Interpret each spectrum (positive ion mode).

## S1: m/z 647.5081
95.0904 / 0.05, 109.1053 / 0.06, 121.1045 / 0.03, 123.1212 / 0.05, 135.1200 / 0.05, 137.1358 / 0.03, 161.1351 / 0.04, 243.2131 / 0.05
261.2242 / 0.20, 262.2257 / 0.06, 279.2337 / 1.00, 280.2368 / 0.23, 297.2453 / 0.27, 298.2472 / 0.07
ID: Peaks explained: 297.2453 C18H33O3+, 279.2337 C18H31O2+. Tentative composition C36H71O9+. Estimated probability 0.57. Retention time: 6.3 min.

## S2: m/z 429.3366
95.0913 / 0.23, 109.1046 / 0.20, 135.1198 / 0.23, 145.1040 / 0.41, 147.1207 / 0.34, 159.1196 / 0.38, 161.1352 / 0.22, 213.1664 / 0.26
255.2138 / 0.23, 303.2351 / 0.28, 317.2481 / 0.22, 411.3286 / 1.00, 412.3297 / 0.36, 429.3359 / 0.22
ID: Fragments: 411.3286 C28H43O2+, 145.1040 C11H13+. Tentatively CC(CCCC(C)C1CCC2C3C(O)CC4CC(O)CCC4(C)C3CC(O)C12C)CC(=O)O or a related isomer (C28H48O5, [M+H-2H2O]+). Estimated probability 0.51. Retention time: 6.4 min.

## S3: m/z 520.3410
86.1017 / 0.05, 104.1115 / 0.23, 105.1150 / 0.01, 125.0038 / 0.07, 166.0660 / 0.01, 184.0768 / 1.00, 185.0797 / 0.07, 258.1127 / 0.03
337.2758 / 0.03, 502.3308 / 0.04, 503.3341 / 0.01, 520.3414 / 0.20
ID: Likely formula C26H50NO7P ([M+H]+, ion C26H51NO7P+). Estimated probability 0.98. Retention time: 6.4 min.

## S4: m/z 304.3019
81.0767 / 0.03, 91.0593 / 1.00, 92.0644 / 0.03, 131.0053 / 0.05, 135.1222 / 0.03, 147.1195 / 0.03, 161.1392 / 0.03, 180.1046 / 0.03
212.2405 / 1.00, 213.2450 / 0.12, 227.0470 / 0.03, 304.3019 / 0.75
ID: Ion formula C21H38N+; adduct and structure open. This scan alone may not settle the call. Retention time: 6.5 min.

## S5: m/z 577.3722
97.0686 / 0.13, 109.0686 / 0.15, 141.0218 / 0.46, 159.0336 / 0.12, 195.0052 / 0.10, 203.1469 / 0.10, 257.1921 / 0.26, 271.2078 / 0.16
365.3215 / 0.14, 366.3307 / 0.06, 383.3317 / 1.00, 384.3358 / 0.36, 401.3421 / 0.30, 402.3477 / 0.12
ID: Peaks explained: 401.3421 C27H45O2+, 383.3317 C27H43O+, 271.2078 C19H27O+, 257.1921 C18H25O+. Likely formula C33H52O8 ([M+H]+, ion C33H53O8+). Class: Steroids and steroid derivatives. Estimated probability 0.87. Retention time: 6.6 min.

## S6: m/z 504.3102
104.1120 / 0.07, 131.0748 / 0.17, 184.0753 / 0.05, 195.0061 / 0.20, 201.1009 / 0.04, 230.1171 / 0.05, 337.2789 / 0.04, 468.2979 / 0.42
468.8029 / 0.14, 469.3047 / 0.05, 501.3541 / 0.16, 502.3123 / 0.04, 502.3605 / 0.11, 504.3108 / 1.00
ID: Tentative composition C25H47NO7P+. May be an in-source fragment. Retention time: 6.6 min.

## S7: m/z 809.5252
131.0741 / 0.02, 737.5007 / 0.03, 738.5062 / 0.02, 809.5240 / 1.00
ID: Tentative composition C39H78NaO15+. This ion alone may not settle the call. Retention time: 6.6 min.

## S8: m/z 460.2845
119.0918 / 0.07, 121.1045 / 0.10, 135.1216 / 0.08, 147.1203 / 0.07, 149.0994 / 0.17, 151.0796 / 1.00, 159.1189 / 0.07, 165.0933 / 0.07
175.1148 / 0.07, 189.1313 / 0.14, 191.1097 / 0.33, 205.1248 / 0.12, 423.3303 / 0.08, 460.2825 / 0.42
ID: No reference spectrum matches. Formula: undetermined. Retention time: 6.6 min.

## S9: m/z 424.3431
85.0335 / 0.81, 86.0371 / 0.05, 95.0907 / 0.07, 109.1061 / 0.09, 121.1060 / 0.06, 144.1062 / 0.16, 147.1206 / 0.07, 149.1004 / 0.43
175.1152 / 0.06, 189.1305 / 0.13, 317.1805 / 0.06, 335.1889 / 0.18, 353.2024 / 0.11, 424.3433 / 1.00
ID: Tentative composition C25H46NO4+. This scan alone may not settle the call. Much of the strong signal is not assigned to this ion. Retention time: 6.7 min.

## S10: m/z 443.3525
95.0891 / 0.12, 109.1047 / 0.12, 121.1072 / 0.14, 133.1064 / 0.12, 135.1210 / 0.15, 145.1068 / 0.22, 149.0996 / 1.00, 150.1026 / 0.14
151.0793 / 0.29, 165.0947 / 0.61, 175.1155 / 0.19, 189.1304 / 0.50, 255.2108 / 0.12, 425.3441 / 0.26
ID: Tentative composition C29H47O3+. This scan alone may not settle the call. Much of the strong signal is not assigned to this ion. Retention time: 6.7 min.

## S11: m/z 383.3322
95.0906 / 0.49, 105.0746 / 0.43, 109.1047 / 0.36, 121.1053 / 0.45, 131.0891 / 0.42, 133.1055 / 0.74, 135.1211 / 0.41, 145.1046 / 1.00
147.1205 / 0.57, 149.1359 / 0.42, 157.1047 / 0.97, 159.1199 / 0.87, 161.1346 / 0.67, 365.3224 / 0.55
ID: Main product ions: 365.3224 C27H41+, 161.1346 C12H17+, 159.1199 C12H15+. Ion formula C27H43O+; adduct and structure open. Much of the strong signal is not assigned to this ion. Retention time: 6.7 min.

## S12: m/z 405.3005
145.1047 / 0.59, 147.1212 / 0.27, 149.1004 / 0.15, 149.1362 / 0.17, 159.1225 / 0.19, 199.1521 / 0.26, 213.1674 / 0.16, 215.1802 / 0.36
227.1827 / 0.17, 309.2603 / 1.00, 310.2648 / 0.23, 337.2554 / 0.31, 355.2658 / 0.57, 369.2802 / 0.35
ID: Tentatively methyl (3alpha)-3-hydroxy-12-oxocholan-24-oate, COC(=O)CCC(C)C1CCC2C3CCC4CC(O)CCC4(C)C3CC(=O)C12C (C25H40O4, [M+H]+). Estimated probability 0.52. Retention time: 6.7 min.
Structure candidates for C25H40O4 [M+H]+, most likely first: methyl (3alpha)-3-hydroxy-12-oxocholan-24-oate, COC(=O)CCC(C)C1CCC2C3CCC4CC(O)CCC4(C)C3CC(=O)C12C 0.52 | COC1CCC2(C)C(CCC3C2CC(=O)C2(C)C(C(C)CCC(=O)O)CCC32)C1 0.09 | COC(=O)CCC(C)C1CCC2C3CCC4CCCCC4(C)C3C(O)C(=O)C12C 0.08 | COC(=O)CCC(C)C1CCC2C3C(=O)CC4CC(O)CCC4(C)C3CCC12C 0.04 | something else 0.27

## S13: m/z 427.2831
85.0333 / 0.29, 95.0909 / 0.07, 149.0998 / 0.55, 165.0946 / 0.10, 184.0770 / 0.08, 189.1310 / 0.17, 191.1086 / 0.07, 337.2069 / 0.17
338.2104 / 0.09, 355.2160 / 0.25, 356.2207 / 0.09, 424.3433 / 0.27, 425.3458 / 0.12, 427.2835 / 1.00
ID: Tentative composition C25H40NaO4+. This ion alone may not settle the call. Much of the strong signal is not assigned to this ion. Retention time: 6.8 min.

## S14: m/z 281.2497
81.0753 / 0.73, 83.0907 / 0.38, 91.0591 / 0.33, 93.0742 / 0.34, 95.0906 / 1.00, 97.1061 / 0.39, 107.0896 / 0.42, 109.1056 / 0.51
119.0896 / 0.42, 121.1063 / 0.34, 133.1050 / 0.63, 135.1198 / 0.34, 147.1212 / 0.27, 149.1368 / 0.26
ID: Ion formula C18H33O2+; adduct and structure open. Much of the strong signal is not assigned to this ion. Retention time: 6.8 min.

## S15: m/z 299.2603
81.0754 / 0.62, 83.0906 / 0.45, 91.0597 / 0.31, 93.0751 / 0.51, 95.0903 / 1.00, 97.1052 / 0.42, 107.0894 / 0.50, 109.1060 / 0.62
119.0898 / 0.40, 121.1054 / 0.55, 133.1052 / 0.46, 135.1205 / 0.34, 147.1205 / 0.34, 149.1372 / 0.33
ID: Ion formula C18H35O3+; adduct and structure open. This scan alone may not settle the call. Much of the strong signal is not assigned to this ion. Retention time: 6.8 min.

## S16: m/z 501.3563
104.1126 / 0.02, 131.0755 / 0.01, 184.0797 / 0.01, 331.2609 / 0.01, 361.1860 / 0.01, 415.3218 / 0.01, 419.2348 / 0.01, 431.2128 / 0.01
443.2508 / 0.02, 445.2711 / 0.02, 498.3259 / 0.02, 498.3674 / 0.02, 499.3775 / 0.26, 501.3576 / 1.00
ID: Ion formula C29H50NaO5+; adduct and structure open. This ion alone may not settle the call. Retention time: 6.9 min.

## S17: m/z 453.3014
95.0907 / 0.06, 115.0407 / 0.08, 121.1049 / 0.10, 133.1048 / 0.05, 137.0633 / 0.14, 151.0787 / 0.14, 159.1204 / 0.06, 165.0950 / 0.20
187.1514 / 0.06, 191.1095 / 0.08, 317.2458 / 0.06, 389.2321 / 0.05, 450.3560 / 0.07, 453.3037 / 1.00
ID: Tentative composition C27H42NaO4+. This ion alone may not settle the call. Retention time: 7.0 min.

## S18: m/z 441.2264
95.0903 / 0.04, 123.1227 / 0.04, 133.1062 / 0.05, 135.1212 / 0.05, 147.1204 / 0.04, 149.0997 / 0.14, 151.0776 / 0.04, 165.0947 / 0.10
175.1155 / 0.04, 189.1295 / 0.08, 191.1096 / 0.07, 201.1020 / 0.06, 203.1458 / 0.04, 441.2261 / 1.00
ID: Ion formula C24H34NaO6+; adduct and structure open. This scan alone may not settle the call. Retention time: 7.0 min.

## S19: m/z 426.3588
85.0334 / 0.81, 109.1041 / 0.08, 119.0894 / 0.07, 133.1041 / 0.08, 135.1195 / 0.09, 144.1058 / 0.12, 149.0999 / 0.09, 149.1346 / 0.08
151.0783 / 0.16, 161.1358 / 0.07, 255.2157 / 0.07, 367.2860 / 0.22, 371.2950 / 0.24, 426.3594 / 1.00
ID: Main product ions: 367.2860 C22H39O4+, 151.0783 C9H11O2+. Ion formula C25H48NO4+; adduct and structure open. Retention time: 7.1 min.

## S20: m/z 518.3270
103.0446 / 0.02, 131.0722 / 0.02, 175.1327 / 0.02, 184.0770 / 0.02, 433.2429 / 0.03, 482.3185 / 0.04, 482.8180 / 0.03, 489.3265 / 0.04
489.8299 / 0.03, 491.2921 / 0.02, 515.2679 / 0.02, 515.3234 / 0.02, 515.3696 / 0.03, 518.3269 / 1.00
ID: Tentative composition C26H49NO7P+. This scan alone may not settle the call. Retention time: 7.1 min.

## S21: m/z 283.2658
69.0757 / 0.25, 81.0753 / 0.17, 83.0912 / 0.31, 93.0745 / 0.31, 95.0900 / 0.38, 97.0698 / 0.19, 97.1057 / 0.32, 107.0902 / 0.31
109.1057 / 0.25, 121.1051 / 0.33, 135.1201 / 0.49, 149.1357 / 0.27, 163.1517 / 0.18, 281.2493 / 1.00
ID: Tentative composition C18H35O2+. Much of the strong signal is not assigned to this ion. Retention time: 7.2 min.

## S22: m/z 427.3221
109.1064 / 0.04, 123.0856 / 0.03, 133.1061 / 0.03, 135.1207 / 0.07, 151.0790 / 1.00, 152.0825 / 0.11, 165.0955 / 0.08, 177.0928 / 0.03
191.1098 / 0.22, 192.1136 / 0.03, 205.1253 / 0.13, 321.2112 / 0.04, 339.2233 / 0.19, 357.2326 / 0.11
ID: Fragments: 205.1253 C13H17O2+, 191.1098 C12H15O2+. Likely formula C28H42O3 ([M+H]+, ion C28H43O3+). Much of the strong signal is not assigned to this ion. Retention time: 7.3 min.

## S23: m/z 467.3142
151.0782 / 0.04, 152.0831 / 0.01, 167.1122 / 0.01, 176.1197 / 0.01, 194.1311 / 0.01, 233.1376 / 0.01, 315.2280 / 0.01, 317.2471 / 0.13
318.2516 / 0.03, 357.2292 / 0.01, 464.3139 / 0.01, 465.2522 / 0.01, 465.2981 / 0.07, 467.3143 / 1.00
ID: Tentative composition C28H44NaO4+. This scan alone may not settle the call. Estimated probability 0.81. Retention time: 7.3 min.

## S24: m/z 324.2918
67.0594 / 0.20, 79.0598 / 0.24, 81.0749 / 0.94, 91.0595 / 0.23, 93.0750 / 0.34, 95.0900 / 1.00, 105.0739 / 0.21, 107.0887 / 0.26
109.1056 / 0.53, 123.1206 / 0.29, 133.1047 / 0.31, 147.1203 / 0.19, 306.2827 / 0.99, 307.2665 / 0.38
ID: Tentative composition C20H38NO2+. This scan alone may not settle the call. Much of the strong signal is not assigned to this ion. Retention time: 7.3 min.

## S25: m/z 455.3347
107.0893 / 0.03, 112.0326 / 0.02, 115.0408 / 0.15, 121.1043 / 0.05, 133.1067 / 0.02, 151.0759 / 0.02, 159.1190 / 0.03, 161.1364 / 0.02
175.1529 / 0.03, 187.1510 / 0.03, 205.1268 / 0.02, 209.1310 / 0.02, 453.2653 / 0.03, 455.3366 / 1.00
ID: Tentative composition C24H48NaO6+. This scan alone may not settle the call. Retention time: 7.3 min.

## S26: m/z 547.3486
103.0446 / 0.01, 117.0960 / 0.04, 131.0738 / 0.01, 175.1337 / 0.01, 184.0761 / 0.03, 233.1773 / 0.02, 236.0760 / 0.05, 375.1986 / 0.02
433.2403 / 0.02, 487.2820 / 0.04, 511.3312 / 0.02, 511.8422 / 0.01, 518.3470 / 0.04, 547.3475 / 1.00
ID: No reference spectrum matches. Formula: undetermined. Mass differences fit 2 H2O to 511.3312. Retention time: 7.3 min.

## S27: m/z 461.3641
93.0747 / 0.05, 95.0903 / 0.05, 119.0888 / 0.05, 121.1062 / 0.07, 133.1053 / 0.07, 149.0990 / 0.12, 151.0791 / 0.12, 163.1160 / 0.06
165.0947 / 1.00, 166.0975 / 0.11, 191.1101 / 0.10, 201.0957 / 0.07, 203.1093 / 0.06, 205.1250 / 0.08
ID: Ion formula C29H49O4+; adduct and structure open. This scan alone may not settle the call. Much of the strong signal is not assigned to this ion. Retention time: 7.4 min.

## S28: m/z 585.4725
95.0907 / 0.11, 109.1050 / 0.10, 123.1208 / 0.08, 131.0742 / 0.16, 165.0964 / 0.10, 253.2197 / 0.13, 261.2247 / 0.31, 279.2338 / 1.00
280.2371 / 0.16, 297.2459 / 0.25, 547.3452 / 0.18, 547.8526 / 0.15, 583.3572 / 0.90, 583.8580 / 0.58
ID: Tentative composition C34H65O7+. This scan alone may not settle the call. Retention time: 7.5 min.

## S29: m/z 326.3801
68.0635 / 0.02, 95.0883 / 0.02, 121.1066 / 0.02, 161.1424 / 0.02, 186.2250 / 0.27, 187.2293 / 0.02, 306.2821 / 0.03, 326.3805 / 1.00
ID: Tentatively Didecyl-dimethylammonium, CCCCCCCCCC[N+](C)(C)CCCCCCCCCC or a related isomer (C22H48N, [M]+). Estimated probability 0.62. Retention time: 7.5 min.
Structure candidates for C22H48N [M]+, most likely first: Didecyl-dimethylammonium, CCCCCCCCCC[N+](C)(C)CCCCCCCCCC 0.62 | dimethyl-bis(8-methylnonyl)azanium, CC(C)CCCCCCC[N+](C)(C)CCCCCCCC(C)C 0.03 | something else 0.35

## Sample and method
Source: Mus musculus
Mass spectrometer: impact
Infection phase: post
Extract: 50% methanol
Treatment: Trypanosoma cruzi infection (CL+Luc)
Latitude and longitude as deposited: 32.84 N, 117.26 W
Method: LC-MS C18 positive ESI, maXis Impact
Health: Chagas disease (infected)
Time: day 7 post-infection
Material: feces
